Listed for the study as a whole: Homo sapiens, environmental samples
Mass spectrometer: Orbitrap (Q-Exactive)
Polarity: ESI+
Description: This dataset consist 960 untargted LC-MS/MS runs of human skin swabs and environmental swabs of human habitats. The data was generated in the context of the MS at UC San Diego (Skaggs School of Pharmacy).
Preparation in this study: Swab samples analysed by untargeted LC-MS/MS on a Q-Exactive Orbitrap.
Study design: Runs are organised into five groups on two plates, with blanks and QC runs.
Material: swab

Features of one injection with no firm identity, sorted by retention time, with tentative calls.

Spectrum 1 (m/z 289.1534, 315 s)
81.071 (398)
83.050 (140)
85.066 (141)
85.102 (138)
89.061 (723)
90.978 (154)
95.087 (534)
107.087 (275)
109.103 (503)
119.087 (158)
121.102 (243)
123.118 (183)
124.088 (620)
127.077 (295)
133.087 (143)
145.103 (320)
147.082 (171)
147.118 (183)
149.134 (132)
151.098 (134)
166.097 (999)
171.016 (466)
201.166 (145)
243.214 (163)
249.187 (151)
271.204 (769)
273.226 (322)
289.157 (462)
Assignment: Best ion formula, uncertain: C12H27NaO4P+. The call may need more than this one scan.

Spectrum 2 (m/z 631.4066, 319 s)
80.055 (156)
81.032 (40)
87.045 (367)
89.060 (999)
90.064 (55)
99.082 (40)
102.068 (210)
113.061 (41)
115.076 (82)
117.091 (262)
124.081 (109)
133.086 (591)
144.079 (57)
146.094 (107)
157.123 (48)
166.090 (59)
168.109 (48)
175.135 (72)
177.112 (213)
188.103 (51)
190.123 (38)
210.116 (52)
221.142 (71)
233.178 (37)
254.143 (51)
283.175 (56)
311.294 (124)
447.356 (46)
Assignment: Best ion formula, uncertain: C33H59O11+. This scan alone may not settle the call.
Candidates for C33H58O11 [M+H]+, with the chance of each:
  CCCCCCCCCc1ccc(OCCOCCOCCOCCOCCOCCOCCOCCOCC(=O)O)cc1 (in silico), p=0.11
  not listed, p=0.89
Peak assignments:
  283.175 C12H27O7+
  177.112 C8H17O4+
  157.123 C9H17O2+
  133.086 C6H13O3+
  117.091 C6H13O2+
  115.076 C6H11O2+
  89.060 C4H9O2+
  87.045 C4H7O2+

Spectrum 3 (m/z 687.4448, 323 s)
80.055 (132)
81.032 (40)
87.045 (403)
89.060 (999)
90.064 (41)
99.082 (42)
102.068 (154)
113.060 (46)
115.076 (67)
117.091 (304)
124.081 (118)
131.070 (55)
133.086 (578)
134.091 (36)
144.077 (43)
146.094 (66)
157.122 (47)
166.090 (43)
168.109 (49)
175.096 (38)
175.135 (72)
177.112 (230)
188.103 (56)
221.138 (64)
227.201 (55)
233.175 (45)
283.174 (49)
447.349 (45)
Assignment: Low-mass fragments fit 89.060 C4H9O2+, 87.045 C4H7O2+. Commonly read as 89.060 (polyethylene glycol unit), though other structures fit. No formula scored well. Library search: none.
